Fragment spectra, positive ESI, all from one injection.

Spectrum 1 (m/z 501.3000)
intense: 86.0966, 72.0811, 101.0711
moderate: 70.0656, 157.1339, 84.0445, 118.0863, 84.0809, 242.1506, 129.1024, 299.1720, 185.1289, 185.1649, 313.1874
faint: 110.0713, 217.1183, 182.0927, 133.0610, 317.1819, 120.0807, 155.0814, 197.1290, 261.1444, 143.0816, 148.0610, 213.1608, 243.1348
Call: Low-mass fragments fit 157.1339 C8H17N2O+, 118.0863 C5H12NO2+, 101.0711 C4H9N2O+, 86.0966 C5H12N+, 84.0809 C5H10N+, 84.0445 C4H6NO+, 72.0811 C4H10N+, 70.0656 C4H8N+. Often a marker: 86.0966 (leucine or isoleucine immonium), 84.0809 (lysine or pipecolate immonium), 84.0445 (glutamate or glutamine fragment); isomers are possible. RT = 108 s

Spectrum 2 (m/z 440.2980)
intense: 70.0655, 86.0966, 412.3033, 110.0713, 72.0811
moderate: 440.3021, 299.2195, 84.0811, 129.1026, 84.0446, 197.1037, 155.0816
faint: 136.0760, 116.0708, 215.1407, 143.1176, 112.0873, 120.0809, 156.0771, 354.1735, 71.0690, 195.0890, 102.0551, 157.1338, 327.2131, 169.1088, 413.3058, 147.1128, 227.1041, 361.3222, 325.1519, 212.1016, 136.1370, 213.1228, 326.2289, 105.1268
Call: Tentative composition C20H38N7O4+. Another ion of the same compound would help confirm this. (p = 0.66). RT = 111 s

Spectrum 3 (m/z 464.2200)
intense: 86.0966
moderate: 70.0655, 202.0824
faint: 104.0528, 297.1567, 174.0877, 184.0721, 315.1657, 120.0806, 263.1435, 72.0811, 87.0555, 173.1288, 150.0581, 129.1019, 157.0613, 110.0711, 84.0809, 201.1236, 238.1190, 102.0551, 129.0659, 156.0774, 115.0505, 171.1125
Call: C18H34N5O7S+; most likely C18H33N5O7S as [M+H]+. No structure assigned. (p = 0.84). RT = 112 s.
Possible structures for C18H33N5O7S [M+H]+ (probability): CCC(C)C(NC(=O)C(CO)NC(=O)C(N)CC(N)=O)C(=O)NC(CCSC)C(=O)O (in silico) (0.10); CSCCC(NC(=O)C(CC(C)C)NC(=O)C(CO)NC(=O)C(N)CC(N)=O)C(=O)O (in silico) (0.06); other (0.84)

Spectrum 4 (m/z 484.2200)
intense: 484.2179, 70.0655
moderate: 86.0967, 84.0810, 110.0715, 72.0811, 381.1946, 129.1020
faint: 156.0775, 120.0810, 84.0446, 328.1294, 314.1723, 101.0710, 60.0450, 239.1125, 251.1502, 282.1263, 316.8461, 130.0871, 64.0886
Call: Tentative composition C24H30N5O6+. Another ion of the same compound would help confirm this. (p = 0.75). RT = 113 s

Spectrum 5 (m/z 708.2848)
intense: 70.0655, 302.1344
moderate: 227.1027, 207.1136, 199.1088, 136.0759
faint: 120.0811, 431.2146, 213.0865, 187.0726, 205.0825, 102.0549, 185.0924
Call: Low-mass fragments fit 136.0759 C8H10NO+, 120.0811 C8H10N+, 102.0549 C4H8NO2+, 70.0655 C4H8N+. Often a marker: 136.0759 (tyrosine immonium), 70.0655 (proline immonium); isomers are possible. RT = 114 s

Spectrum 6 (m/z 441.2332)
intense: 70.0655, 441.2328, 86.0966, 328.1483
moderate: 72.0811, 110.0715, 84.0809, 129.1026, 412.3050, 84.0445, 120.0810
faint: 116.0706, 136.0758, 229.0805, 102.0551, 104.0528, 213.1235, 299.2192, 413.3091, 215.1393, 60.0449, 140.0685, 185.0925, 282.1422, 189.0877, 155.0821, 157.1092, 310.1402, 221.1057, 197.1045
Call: Tentative composition C18H34N4NaO7+. (p = 0.51). RT = 117 s

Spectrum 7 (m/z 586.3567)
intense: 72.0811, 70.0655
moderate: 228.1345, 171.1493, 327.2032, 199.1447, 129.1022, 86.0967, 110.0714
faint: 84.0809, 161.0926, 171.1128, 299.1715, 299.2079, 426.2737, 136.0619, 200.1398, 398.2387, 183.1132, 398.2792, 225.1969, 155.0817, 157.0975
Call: C26H48N7O8+; most likely C26H47N7O8 as [M+H]+. No structure assigned. (p = 0.70). RT = 121 s

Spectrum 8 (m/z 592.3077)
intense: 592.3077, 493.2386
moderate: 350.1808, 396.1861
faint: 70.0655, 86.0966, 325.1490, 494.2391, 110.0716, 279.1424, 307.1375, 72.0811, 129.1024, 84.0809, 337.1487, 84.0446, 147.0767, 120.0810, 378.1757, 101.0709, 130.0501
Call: Tentative composition C25H43N7NaO8+. (p = 0.59). RT = 122 s

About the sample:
Organism: Mus musculus
Acquired on: Q Exactive
Extract: methanol-water (1:1)
Method: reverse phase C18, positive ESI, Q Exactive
Dataset: ABX 3D Mouse Plates 1-16
Accession: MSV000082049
